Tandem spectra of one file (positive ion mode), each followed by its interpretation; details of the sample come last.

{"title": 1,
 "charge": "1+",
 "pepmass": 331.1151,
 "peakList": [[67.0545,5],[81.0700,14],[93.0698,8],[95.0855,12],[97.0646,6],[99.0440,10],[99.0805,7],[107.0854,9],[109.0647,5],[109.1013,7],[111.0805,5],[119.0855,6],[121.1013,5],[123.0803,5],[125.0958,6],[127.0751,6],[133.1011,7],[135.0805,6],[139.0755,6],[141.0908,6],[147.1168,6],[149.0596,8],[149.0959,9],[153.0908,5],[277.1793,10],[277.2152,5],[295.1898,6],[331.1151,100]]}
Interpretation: Ion formula probably C16H20NaO6+. (p = 0.63). Retention time: 3.2 min.
Peak assignments: 67.0545 C5H7+; 81.0700 C6H9+; 93.0698 C7H9+; 95.0855 C7H11+; 97.0646 C6H9O+; 99.0440 C5H7O2+; 99.0805 C6H11O+; 107.0854 C8H11+; 109.0647 C7H9O+; 109.1013 C8H13+; 111.0805 C7H11O+; 119.0855 C9H11+; 121.1013 C9H13+; 123.0803 C8H11O+; 125.0958 C8H13O+; 127.0751 C7H11O2+; 133.1011 C10H13+; 135.0805 C9H11O+; 139.0755 C8H11O2+; 141.0908 C8H13O2+; 147.1168 C11H15+; 149.0596 C9H9O2+; 149.0959 C10H13O+; 153.0908 C9H13O2+; 331.1151 precursor

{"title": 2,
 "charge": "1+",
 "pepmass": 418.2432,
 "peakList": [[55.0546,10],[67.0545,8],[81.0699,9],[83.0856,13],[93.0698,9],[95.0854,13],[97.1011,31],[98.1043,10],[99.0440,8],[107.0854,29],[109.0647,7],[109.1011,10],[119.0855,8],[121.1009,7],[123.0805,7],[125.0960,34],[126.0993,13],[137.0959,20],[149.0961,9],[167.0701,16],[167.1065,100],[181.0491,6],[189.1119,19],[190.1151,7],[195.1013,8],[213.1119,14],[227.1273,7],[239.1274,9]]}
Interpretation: Ion formula probably C20H36NO8+. A better scan would help confirm this. (p = 0.68). Retention time: 3.2 min.
Peak assignments: 55.0546 C4H7+; 67.0545 C5H7+; 81.0699 C6H9+; 83.0856 C6H11+; 93.0698 C7H9+; 95.0854 C7H11+; 97.1011 C7H13+; 99.0440 C5H7O2+; 107.0854 C8H11+; 109.0647 C7H9O+; 109.1011 C8H13+; 119.0855 C9H11+; 121.1009 C9H13+; 123.0805 C8H11O+; 125.0960 C8H13O+; 137.0959 C9H13O+; 149.0961 C10H13O+; 167.0701 C9H11O3+; 167.1065 C10H15O2+; 181.0491 C9H9O4+; 189.1119 C9H17O4+; 195.1013 C11H15O3+; 213.1119 C11H17O4+; 227.1273 C12H19O4+; 239.1274 C13H19O4+

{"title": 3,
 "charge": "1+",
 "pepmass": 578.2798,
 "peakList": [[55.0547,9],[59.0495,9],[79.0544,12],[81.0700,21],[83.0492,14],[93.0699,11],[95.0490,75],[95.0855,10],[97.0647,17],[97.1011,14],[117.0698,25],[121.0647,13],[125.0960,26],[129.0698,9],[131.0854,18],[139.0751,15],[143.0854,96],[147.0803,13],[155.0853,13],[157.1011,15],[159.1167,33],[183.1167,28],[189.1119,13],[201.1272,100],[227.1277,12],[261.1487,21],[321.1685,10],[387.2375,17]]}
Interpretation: Ion C26H44NO13+, likely [M+NH4]+ of C26H40O13; structure open. (p = 0.86). Retention time: 3.3 min.
Peak assignments: 55.0547 C4H7+; 59.0495 C3H7O+; 79.0544 C6H7+; 81.0700 C6H9+; 83.0492 C5H7O+; 93.0699 C7H9+; 95.0490 C6H7O+; 95.0855 C7H11+; 97.0647 C6H9O+; 97.1011 C7H13+; 117.0698 C9H9+; 121.0647 C8H9O+; 125.0960 C8H13O+; 129.0698 C10H9+; 131.0854 C10H11+; 139.0751 C8H11O2+; 143.0854 C11H11+; 147.0803 C10H11O+; 155.0853 C12H11+; 157.1011 C12H13+; 159.1167 C12H15+; 183.1167 C14H15+; 189.1119 C9H17O4+; 201.1272 C14H17O+; 227.1277 C12H19O4+; 261.1487 C16H21O3+; 321.1685 C18H25O5+; 387.2375 C20H35O7+

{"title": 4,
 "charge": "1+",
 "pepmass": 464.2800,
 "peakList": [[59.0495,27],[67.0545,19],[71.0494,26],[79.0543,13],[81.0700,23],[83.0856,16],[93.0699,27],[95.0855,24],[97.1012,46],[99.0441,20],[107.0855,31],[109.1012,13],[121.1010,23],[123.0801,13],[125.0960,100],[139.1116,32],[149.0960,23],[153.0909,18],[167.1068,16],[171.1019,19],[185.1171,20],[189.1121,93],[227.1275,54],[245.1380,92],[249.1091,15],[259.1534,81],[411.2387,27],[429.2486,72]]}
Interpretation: By mass alone: 171.1019 C9H15O3+, 167.1068 C10H15O2+, 149.0960 C10H13O+, 139.1116 C9H15O+, 125.0960 C8H13O+, 123.0801 C8H11O+, 121.1010 C9H13+, 109.1012 C8H13+, 107.0855 C8H11+, 99.0441 C5H7O2+, 97.1012 C7H13+, 95.0855 C7H11+, 93.0699 C7H9+, 83.0856 C6H11+, 81.0700 C6H9+, 79.0543 C6H7+, 71.0494 C4H7O+, 67.0545 C5H7+, 59.0495 C3H7O+. Retention time: 3.1 min.

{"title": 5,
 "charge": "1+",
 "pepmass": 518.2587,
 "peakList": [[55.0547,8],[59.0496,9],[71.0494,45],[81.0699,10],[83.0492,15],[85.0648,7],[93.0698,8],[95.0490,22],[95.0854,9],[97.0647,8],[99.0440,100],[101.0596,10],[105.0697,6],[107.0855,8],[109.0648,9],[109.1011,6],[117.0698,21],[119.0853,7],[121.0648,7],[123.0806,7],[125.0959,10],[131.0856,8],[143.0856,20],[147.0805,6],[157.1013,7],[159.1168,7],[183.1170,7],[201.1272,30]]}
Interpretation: Ion formula probably C24H40NO11+. (p = 0.80). Retention time: 3.4 min.
Peak assignments: 55.0547 C4H7+; 59.0496 C3H7O+; 71.0494 C4H7O+; 81.0699 C6H9+; 83.0492 C5H7O+; 85.0648 C5H9O+; 93.0698 C7H9+; 95.0490 C6H7O+; 95.0854 C7H11+; 97.0647 C6H9O+; 99.0440 C5H7O2+; 101.0596 C5H9O2+; 105.0697 C8H9+; 107.0855 C8H11+; 109.0648 C7H9O+; 109.1011 C8H13+; 117.0698 C9H9+; 119.0853 C9H11+; 121.0648 C8H9O+; 123.0806 C8H11O+; 125.0959 C8H13O+; 131.0856 C10H11+; 143.0856 C11H11+; 147.0805 C10H11O+; 157.1013 C12H13+; 159.1168 C12H15+; 183.1170 C14H15+; 201.1272 C14H17O+

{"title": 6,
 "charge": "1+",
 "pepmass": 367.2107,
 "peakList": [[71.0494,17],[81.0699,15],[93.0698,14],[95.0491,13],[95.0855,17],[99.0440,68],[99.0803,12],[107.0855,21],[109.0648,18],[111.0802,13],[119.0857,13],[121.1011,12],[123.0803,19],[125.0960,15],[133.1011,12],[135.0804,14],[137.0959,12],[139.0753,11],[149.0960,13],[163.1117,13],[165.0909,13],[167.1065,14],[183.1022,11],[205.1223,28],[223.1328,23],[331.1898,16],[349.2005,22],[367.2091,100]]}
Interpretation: Composition C20H31O6+; not identified further. A better scan would help confirm this. (p = 0.95). Retention time: 3.2 min.
Peak assignments: 71.0494 C4H7O+; 81.0699 C6H9+; 93.0698 C7H9+; 95.0491 C6H7O+; 95.0855 C7H11+; 99.0440 C5H7O2+; 99.0803 C6H11O+; 107.0855 C8H11+; 109.0648 C7H9O+; 111.0802 C7H11O+; 119.0857 C9H11+; 121.1011 C9H13+; 123.0803 C8H11O+; 125.0960 C8H13O+; 133.1011 C10H13+; 135.0804 C9H11O+; 137.0959 C9H13O+; 139.0753 C8H11O2+; 149.0960 C10H13O+; 163.1117 C11H15O+; 165.0909 C10H13O2+; 167.1065 C10H15O2+; 183.1022 C10H15O3+; 205.1223 C13H17O2+; 223.1328 C13H19O3+; 331.1898 C20H27O4+; 349.2005 C20H29O5+; 367.2091 precursor

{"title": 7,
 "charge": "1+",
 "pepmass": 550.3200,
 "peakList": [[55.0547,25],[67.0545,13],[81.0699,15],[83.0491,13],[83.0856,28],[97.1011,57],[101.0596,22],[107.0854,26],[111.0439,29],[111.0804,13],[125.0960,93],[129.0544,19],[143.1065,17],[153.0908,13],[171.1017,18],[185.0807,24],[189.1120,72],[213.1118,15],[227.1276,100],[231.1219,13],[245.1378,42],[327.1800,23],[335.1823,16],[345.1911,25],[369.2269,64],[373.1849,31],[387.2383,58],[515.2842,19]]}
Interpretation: Ion formula probably C24H49NNaO11+. Another ion of the same compound would help confirm this. (p = 0.76). Retention time: 3.4 min.
Peak assignments: 55.0547 C4H7+; 67.0545 C5H7+; 81.0699 C6H9+; 83.0491 C5H7O+; 83.0856 C6H11+; 97.1011 C7H13+; 101.0596 C5H9O2+; 107.0854 C8H11+; 111.0439 C6H7O2+; 111.0804 C7H11O+; 125.0960 C8H13O+; 129.0544 C6H9O3+; 143.1065 C8H15O2+; 153.0908 C9H13O2+; 171.1017 C9H15O3+; 185.0807 C9H13O4+; 189.1120 C9H17O4+; 213.1118 C11H17O4+; 227.1276 C12H19O4+; 231.1219 C11H19O5+; 245.1378 C12H21O5+

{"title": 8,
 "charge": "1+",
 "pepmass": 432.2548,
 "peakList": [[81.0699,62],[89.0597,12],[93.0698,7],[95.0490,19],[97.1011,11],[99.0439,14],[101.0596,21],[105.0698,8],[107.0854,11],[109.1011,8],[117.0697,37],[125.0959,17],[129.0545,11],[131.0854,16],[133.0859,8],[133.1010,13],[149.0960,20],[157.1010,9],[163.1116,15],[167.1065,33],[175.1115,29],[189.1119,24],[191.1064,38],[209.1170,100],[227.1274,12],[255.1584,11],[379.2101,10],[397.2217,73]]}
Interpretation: By mass alone: 163.1116 C11H15O+, 157.1010 C12H13+, 149.0960 C10H13O+, 133.1010 C10H13+, 133.0859 C6H13O3+, 131.0854 C10H11+, 129.0545 C6H9O3+, 125.0959 C8H13O+, 117.0697 C9H9+, 109.1011 C8H13+, 107.0854 C8H11+, 105.0698 C8H9+, 101.0596 C5H9O2+, 99.0439 C5H7O2+, 97.1011 C7H13+, 95.0490 C6H7O+, 93.0698 C7H9+, 89.0597 C4H9O2+, 81.0699 C6H9+. Retention time: 3.1 min.

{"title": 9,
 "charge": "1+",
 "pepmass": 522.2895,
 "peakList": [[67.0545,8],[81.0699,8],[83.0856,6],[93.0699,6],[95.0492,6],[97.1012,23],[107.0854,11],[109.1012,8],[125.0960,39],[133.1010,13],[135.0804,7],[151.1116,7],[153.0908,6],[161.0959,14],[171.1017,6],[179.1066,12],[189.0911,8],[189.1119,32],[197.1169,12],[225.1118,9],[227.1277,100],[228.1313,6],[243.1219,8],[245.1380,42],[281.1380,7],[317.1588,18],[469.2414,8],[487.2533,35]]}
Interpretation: Ion formula probably C24H44NO11+. Retention time: 3.1 min.
Peak assignments: 67.0545 C5H7+; 81.0699 C6H9+; 83.0856 C6H11+; 93.0699 C7H9+; 95.0492 C6H7O+; 97.1012 C7H13+; 107.0854 C8H11+; 109.1012 C8H13+; 125.0960 C8H13O+; 133.1010 C10H13+; 135.0804 C9H11O+; 151.1116 C10H15O+; 153.0908 C9H13O2+; 161.0959 C11H13O+; 171.1017 C9H15O3+; 179.1066 C11H15O2+; 189.0911 C12H13O2+; 189.1119 C9H17O4+; 197.1169 C11H17O3+; 225.1118 C12H17O4+; 227.1277 C12H19O4+; 243.1219 C12H19O5+; 245.1380 C12H21O5+; 281.1380 C15H21O5+; 317.1588 C15H25O7+; 469.2414 C24H37O9+; 487.2533 C24H39O10+

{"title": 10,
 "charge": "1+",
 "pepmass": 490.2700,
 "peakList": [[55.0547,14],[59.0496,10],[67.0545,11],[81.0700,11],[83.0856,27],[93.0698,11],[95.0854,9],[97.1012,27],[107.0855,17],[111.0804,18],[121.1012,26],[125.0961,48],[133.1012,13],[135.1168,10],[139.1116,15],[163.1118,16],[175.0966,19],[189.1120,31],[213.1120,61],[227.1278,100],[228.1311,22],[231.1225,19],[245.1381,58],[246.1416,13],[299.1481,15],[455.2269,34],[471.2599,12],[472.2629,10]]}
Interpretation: By mass alone: 163.1118 C11H15O+, 139.1116 C9H15O+, 135.1168 C10H15+, 133.1012 C10H13+, 125.0961 C8H13O+, 121.1012 C9H13+, 111.0804 C7H11O+, 107.0855 C8H11+, 97.1012 C7H13+, 95.0854 C7H11+, 93.0698 C7H9+, 83.0856 C6H11+, 81.0700 C6H9+, 67.0545 C5H7+, 59.0496 C3H7O+, 55.0547 C4H7+. Retention time: 3.2 min.

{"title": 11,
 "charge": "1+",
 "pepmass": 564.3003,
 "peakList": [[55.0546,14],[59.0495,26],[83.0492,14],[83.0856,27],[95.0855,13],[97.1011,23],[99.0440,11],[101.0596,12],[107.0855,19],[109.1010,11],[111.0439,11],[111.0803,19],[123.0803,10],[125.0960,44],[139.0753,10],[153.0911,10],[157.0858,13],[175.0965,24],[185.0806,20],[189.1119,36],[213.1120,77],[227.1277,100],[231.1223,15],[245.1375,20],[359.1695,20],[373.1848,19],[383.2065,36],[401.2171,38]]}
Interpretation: Ion C26H46NO12+, likely [M+NH4]+ of C26H42O12; structure open. (p = 0.79). Retention time: 3.4 min.
Peak assignments: 55.0546 C4H7+; 59.0495 C3H7O+; 83.0492 C5H7O+; 83.0856 C6H11+; 95.0855 C7H11+; 97.1011 C7H13+; 99.0440 C5H7O2+; 101.0596 C5H9O2+; 107.0855 C8H11+; 109.1010 C8H13+; 111.0439 C6H7O2+; 111.0803 C7H11O+; 123.0803 C8H11O+; 125.0960 C8H13O+; 139.0753 C8H11O2+; 153.0911 C9H13O2+; 157.0858 C8H13O3+; 175.0965 C8H15O4+; 185.0806 C9H13O4+; 189.1119 C9H17O4+; 213.1120 C11H17O4+; 227.1277 C12H19O4+; 231.1223 C11H19O5+; 245.1375 C12H21O5+; 359.1695 C17H27O8+; 373.1848 C18H29O8+; 383.2065 C20H31O7+; 401.2171 C20H33O8+

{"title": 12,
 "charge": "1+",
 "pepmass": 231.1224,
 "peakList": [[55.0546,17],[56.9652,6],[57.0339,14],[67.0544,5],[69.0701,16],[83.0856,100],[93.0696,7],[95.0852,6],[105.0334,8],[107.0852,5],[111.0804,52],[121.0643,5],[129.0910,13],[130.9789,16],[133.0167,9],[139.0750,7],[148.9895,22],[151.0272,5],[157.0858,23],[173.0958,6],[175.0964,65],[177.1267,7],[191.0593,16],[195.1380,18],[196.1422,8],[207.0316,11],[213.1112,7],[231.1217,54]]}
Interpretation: Ion C11H19O5+, likely [M+H]+ of C11H18O5; structure open. (p = 0.81). Retention time: 3.0 min.
Ranked candidates for C11H18O5 [M+H]+: 0.29 8-(oxiran-2-ylmethoxy)-8-oxooctanoic acid, O=C(O)CCCCCCC(=O)OCC1CO1; 0.71 something else
Peak assignments: 55.0546 C4H7+; 57.0339 C3H5O+; 67.0544 C5H7+; 69.0701 C5H9+; 83.0856 C6H11+; 93.0696 C7H9+; 95.0852 C7H11+; 105.0334 C7H5O+; 107.0852 C8H11+; 111.0804 C7H11O+; 121.0643 C8H9O+; 129.0910 C7H13O2+; 139.0750 C8H11O2+; 157.0858 C8H13O3+; 175.0964 C8H15O4+; 213.1112 C11H17O4+; 231.1217 precursor

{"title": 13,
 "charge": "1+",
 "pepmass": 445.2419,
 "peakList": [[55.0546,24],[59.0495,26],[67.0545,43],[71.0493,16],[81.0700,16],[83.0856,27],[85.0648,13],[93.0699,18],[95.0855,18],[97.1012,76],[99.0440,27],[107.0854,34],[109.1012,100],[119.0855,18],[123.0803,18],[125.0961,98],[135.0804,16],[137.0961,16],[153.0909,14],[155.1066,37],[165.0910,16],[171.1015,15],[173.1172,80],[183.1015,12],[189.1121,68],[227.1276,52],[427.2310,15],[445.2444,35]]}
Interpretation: Ion C22H37O9+, likely [M+H]+ of C22H36O9; structure open. (p = 0.72). Retention time: 3.0 min.
Peak assignments: 55.0546 C4H7+; 59.0495 C3H7O+; 67.0545 C5H7+; 71.0493 C4H7O+; 81.0700 C6H9+; 83.0856 C6H11+; 85.0648 C5H9O+; 93.0699 C7H9+; 95.0855 C7H11+; 97.1012 C7H13+; 99.0440 C5H7O2+; 107.0854 C8H11+; 109.1012 C8H13+; 119.0855 C9H11+; 123.0803 C8H11O+; 125.0961 C8H13O+; 135.0804 C9H11O+; 137.0961 C9H13O+; 153.0909 C9H13O2+; 155.1066 C9H15O2+; 165.0910 C10H13O2+; 171.1015 C9H15O3+; 173.1172 C9H17O3+; 183.1015 C10H15O3+; 189.1121 C9H17O4+; 227.1276 C12H19O4+; 427.2310 C22H35O8+; 445.2444 precursor

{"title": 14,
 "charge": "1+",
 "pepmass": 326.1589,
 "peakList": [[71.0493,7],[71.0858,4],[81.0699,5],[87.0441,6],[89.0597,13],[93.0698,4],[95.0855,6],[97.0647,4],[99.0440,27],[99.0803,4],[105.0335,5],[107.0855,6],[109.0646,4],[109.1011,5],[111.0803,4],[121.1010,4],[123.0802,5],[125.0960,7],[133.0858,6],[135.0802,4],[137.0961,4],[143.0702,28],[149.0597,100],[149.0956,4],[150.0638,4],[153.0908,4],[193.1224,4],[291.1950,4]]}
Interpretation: Ion C16H24NO6+, likely [M+NH4]+ of C16H20O6; structure open. Likely class: Benzene and substituted derivatives. (p = 0.90). Retention time: 3.2 min.
Ranked candidates for C16H20O6 [M+NH4]+: 0.20 CC(=O)CCC(=O)OCCOCCOC(=O)c1ccccc1 (in silico); 0.80 something else
Peak assignments: 71.0493 C4H7O+; 81.0699 C6H9+; 87.0441 C4H7O2+; 89.0597 C4H9O2+; 93.0698 C7H9+; 95.0855 C7H11+; 97.0647 C6H9O+; 99.0440 C5H7O2+; 99.0803 C6H11O+; 105.0335 C7H5O+; 107.0855 C8H11+; 109.0646 C7H9O+; 109.1011 C8H13+; 121.1010 C9H13+; 123.0802 C8H11O+; 125.0960 C8H13O+; 133.0858 C6H13O3+; 143.0702 C7H11O3+; 149.0597 C9H9O2+

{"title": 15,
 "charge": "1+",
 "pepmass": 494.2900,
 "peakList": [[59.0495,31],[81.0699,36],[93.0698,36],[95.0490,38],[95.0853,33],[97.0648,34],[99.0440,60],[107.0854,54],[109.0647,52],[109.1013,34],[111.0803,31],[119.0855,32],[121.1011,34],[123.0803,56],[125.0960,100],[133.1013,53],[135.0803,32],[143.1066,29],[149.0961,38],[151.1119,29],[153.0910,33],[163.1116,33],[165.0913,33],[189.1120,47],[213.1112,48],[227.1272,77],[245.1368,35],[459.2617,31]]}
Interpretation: Formula candidates: C30H40NO5+, score 0.83. If C30H40NO5+: main product ions: 227.1272 C12H19O4+, 213.1112 C11H17O4+, 189.1120 C9H17O4+, 165.0913 C10H13O2+, 163.1116 C11H15O+, 153.0910 C9H13O2+, 151.1119 C10H15O+, 149.0961 C10H13O+, 143.1066 C8H15O2+, 135.0803 C9H11O+, 133.1013 C10H13+, 125.0960 C8H13O+, 123.0803 C8H11O+, 121.1011 C9H13+, 119.0855 C9H11+, 111.0803 C7H11O+, 109.1013 C8H13+, 109.0647 C7H9O+, 107.0854 C8H11+, 99.0440 C5H7O2+, 97.0648 C6H9O+, 95.0853 C7H11+, 95.0490 C6H7O+, 93.0698 C7H9+, 81.0699 C6H9+, 59.0495 C3H7O+. Retention time: 3.1 min.

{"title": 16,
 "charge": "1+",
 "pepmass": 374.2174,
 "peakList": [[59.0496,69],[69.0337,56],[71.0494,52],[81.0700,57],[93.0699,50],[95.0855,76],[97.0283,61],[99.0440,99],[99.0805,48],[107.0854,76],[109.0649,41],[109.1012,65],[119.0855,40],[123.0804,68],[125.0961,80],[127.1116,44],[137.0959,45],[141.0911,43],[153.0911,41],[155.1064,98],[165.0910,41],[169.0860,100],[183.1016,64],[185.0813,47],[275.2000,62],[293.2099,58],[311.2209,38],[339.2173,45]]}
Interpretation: Ion C18H32NO7+, likely [M+NH4]+ of C18H28O7; structure open. A better scan would help confirm this. (p = 0.81). Retention time: 3.3 min.
Peak assignments: 59.0496 C3H7O+; 69.0337 C4H5O+; 71.0494 C4H7O+; 81.0700 C6H9+; 93.0699 C7H9+; 95.0855 C7H11+; 97.0283 C5H5O2+; 99.0440 C5H7O2+; 99.0805 C6H11O+; 107.0854 C8H11+; 109.0649 C7H9O+; 109.1012 C8H13+; 119.0855 C9H11+; 123.0804 C8H11O+; 125.0961 C8H13O+; 127.1116 C8H15O+; 137.0959 C9H13O+; 141.0911 C8H13O2+; 153.0911 C9H13O2+; 155.1064 C9H15O2+; 165.0910 C10H13O2+; 169.0860 C9H13O3+; 183.1016 C10H15O3+; 185.0813 C9H13O4+

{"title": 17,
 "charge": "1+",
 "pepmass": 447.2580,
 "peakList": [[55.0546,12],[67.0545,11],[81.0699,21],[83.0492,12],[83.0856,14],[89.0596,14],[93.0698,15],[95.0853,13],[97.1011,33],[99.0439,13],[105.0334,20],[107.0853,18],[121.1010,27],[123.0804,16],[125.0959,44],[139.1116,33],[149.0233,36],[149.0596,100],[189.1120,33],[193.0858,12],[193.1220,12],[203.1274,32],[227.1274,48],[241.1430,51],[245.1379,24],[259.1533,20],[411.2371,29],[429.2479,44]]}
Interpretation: Ion formula probably C22H39O9+. Retention time: 3.4 min.
Peak assignments: 55.0546 C4H7+; 67.0545 C5H7+; 81.0699 C6H9+; 83.0492 C5H7O+; 83.0856 C6H11+; 89.0596 C4H9O2+; 93.0698 C7H9+; 95.0853 C7H11+; 97.1011 C7H13+; 99.0439 C5H7O2+; 105.0334 C7H5O+; 107.0853 C8H11+; 121.1010 C9H13+; 123.0804 C8H11O+; 125.0959 C8H13O+; 139.1116 C9H15O+; 149.0233 C8H5O3+; 149.0596 C9H9O2+; 189.1120 C9H17O4+; 193.0858 C11H13O3+; 193.1220 C12H17O2+; 203.1274 C10H19O4+; 227.1274 C12H19O4+; 241.1430 C13H21O4+; 245.1379 C12H21O5+; 259.1533 C13H23O5+; 411.2371 C22H35O7+; 429.2479 C22H37O8+

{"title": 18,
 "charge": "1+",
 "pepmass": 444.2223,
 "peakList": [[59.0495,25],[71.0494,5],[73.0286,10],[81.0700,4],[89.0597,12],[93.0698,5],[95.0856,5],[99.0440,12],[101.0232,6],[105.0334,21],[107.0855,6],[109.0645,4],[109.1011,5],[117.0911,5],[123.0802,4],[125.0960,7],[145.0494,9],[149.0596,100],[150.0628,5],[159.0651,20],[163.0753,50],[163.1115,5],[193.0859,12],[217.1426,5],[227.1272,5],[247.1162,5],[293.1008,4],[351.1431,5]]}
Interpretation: Ion C21H34NO9+, likely [M+NH4]+ of C21H30O9; structure open. (p = 0.85). Retention time: 3.4 min.
Peak assignments: 59.0495 C3H7O+; 71.0494 C4H7O+; 73.0286 C3H5O2+; 89.0597 C4H9O2+; 93.0698 C7H9+; 95.0856 C7H11+; 99.0440 C5H7O2+; 101.0232 C4H5O3+; 105.0334 C7H5O+; 107.0855 C8H11+; 109.1011 C8H13+; 117.0911 C6H13O2+; 123.0802 C8H11O+; 125.0960 C8H13O+; 145.0494 C6H9O4+; 149.0596 C9H9O2+; 159.0651 C7H11O4+; 163.0753 C10H11O2+; 163.1115 C11H15O+; 193.0859 C11H13O3+; 217.1426 C11H21O4+; 227.1272 C12H19O4+; 351.1431 C18H23O7+

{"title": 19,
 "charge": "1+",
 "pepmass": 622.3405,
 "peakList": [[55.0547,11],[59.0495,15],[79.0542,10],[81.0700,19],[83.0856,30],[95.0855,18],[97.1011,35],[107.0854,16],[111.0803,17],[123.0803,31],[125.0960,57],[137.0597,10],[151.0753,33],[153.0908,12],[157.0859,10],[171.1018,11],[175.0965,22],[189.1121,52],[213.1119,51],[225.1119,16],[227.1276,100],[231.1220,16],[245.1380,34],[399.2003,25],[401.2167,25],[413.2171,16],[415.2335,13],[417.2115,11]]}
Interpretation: By mass alone: 171.1018 C9H15O3+, 157.0859 C8H13O3+, 125.0960 C8H13O+, 123.0803 C8H11O+, 111.0803 C7H11O+, 107.0854 C8H11+, 97.1011 C7H13+, 95.0855 C7H11+, 83.0856 C6H11+, 81.0700 C6H9+, 79.0542 C6H7+, 59.0495 C3H7O+, 55.0547 C4H7+. Formula candidates: C29H52NO13+, score 0.08. Retention time: 3.3 min.

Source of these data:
Source given for the study: environmental samples
Instrument: Q Exactive
Preparation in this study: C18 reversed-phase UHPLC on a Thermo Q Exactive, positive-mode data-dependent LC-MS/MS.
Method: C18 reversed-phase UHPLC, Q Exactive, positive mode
Project: EMP 500 Metabolomics
Repository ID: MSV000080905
